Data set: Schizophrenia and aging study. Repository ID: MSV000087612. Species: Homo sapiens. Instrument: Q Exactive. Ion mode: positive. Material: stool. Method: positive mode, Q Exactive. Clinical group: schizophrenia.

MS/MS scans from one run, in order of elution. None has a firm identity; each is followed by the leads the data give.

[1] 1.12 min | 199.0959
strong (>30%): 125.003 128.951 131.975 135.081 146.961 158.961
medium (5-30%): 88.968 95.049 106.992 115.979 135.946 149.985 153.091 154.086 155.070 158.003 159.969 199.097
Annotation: Composition C10H15O4+; not identified further. A better scan would help confirm this. Some main peaks are unassigned, so the spectrum may be mixed.

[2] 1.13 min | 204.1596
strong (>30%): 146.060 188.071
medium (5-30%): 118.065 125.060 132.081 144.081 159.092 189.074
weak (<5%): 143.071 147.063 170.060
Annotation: Composition C10H22NO3+; not identified further. A better scan would help confirm this. Some main peaks are unassigned, so the spectrum may be mixed.

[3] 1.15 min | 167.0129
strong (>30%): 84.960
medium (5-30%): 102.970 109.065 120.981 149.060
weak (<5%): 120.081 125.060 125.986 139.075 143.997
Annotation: Reads as inorganic or metal-containing ion. Confidence 0.80.

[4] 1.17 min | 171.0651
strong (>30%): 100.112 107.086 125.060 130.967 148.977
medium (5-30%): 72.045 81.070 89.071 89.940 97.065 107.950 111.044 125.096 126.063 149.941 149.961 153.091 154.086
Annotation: Likely formula C8H10O4 ([M+H]+, ion C8H11O4+). Some main peaks are unassigned, so the spectrum may be mixed.

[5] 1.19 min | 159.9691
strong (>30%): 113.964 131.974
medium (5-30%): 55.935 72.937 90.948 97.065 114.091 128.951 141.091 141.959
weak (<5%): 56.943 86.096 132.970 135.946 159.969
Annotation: Reads as inorganic or metal-containing ion. Confidence 0.80.

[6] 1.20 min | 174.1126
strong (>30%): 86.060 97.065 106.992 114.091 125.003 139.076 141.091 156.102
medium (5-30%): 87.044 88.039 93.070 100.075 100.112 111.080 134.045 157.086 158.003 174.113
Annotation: Composition C8H16NO3+; not identified further. Confidence 0.94.
Annotated peaks: 86.060: C4H8NO+; 87.044: C4H7O2+; 88.039: C3H6NO2+; 93.070: C7H9+; 97.065: C6H9O+; 100.075: C5H10NO+; 100.112: C6H14N+; 111.080: C7H11O+; 114.091: C6H12NO+; 139.076: C8H11O2+; 156.102: C8H14NO2+; 157.086: C8H13O3+; 174.113: precursor

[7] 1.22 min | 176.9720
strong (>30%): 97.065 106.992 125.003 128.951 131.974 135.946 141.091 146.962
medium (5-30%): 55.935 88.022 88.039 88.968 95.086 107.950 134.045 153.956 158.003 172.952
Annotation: Reads as inorganic or metal-containing ion. Confidence 0.80.

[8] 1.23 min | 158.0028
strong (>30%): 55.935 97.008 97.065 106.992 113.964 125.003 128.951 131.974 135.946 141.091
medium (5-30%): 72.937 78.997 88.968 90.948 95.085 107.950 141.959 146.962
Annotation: Reads as iron adduct ion (FeC5H10O2+). Confidence 0.97.

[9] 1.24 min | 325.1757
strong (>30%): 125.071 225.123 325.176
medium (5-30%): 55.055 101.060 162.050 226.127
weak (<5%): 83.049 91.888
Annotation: Small ions: 125.071 C6H9N2O+, 101.060 C5H9O2+, 55.055 C4H7+. Candidate ion formulas, none certain: C16H25N2O5+ 0.30. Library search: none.

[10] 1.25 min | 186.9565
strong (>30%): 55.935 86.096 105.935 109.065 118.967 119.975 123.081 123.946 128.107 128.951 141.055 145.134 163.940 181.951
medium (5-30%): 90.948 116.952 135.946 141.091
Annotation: Reads as inorganic or metal-containing ion. Confidence 0.80.

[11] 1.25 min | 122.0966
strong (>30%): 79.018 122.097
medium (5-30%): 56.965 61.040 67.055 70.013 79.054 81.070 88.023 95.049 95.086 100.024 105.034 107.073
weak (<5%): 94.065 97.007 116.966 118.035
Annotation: Ion formula probably C8H12N+. A better scan would help confirm this.

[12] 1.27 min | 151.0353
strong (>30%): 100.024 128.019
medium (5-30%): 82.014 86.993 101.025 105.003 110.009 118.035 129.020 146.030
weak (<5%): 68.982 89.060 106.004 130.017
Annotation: Reads as magnesium adduct ion (MgC5H7N2O2+). Confidence 0.79.

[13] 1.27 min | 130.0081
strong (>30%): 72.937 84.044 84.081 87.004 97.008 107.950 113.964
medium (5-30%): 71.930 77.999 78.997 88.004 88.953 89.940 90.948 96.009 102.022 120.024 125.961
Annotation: No confident formula. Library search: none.

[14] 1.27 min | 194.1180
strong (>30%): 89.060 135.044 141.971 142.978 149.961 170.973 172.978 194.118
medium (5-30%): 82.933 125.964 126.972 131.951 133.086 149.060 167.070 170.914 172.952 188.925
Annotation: Ion formula probably C11H16NO2+. A better scan would help confirm this. Some main peaks are unassigned, so the spectrum may be mixed.

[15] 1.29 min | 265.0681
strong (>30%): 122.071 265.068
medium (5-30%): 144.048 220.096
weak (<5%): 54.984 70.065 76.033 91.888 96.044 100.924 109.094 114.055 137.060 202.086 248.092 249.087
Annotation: Small ions: 122.071 C6H8N3+, 114.055 C5H8NO2+, 96.044 C5H6NO+, 70.065 C4H8N+. Candidate ion formulas, none certain: C9H9N6O4+ 0.32. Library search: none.

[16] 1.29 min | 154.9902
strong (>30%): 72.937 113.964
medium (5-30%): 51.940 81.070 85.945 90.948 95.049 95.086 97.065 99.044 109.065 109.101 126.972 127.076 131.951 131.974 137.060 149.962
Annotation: Reads as inorganic or metal-containing ion. Confidence 0.80.

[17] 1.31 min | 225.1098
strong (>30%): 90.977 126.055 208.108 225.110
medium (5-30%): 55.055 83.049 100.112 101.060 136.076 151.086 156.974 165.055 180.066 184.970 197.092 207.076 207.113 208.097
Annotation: Ion formula probably C10H18NaO4+. A better scan would help confirm this.

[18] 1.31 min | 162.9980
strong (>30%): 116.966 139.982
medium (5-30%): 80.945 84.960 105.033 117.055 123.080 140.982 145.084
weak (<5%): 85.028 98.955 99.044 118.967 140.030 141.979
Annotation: Reads as inorganic or metal-containing ion. Confidence 0.80.

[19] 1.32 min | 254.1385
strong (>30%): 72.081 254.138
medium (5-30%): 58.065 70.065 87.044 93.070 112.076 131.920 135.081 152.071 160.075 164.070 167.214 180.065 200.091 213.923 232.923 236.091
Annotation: Ion formula probably C13H20NO4+. Confidence 0.61.
Annotated peaks: 58.065: C3H8N+; 70.065: C4H8N+; 72.081: C4H10N+; 87.044: C4H7O2+; 93.070: C7H9+; 112.076: C6H10NO+; 135.081: C9H11O+; 152.071: C8H10NO2+; 160.075: C10H10NO+; 164.070: C9H10NO2+; 180.065: C9H10NO3+; 254.138: precursor

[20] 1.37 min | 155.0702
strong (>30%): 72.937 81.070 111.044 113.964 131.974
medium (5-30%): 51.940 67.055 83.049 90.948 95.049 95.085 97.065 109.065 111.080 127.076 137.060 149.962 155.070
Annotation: Composition C8H11O3+; not identified further. Confidence 0.96.
Annotated peaks: 67.055: C5H7+; 81.070: C6H9+; 83.049: C5H7O+; 95.049: C6H7O+; 97.065: C6H9O+; 109.065: C7H9O+; 111.044: C6H7O2+; 111.080: C7H11O+; 127.076: C7H11O2+; 137.060: C8H9O2+; 155.070: precursor

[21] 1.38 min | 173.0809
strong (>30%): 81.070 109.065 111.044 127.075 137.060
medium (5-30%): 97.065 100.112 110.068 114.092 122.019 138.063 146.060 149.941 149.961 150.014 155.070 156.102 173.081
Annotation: Likely formula C8H12O4 ([M+H]+, ion C8H13O4+). Confidence 0.81.
Annotated peaks: 81.070: C6H9+; 97.065: C6H9O+; 109.065: C7H9O+; 111.044: C6H7O2+; 127.075: C7H11O2+; 137.060: C8H9O2+; 155.070: C8H11O3+; 173.081: precursor

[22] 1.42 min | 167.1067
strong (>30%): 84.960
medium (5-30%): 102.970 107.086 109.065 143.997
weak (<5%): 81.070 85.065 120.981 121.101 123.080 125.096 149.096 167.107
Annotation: Likely formula C10H14O2 ([M+H]+, ion C10H15O2+). Some main peaks are unassigned, so the spectrum may be mixed.

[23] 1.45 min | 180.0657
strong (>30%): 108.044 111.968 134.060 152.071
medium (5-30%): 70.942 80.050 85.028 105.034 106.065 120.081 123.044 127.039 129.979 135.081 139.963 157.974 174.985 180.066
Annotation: Composition C9H10NO3+; not identified further. Some main peaks are unassigned, so the spectrum may be mixed.

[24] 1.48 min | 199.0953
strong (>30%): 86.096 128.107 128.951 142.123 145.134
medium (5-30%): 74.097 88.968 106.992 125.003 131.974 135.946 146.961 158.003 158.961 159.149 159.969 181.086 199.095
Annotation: Precursor loses H2O to 181.086. No confident formula. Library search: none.

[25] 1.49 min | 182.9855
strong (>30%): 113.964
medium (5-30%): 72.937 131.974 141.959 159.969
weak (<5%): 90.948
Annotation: Reads as inorganic or metal-containing ion. Confidence 0.80.
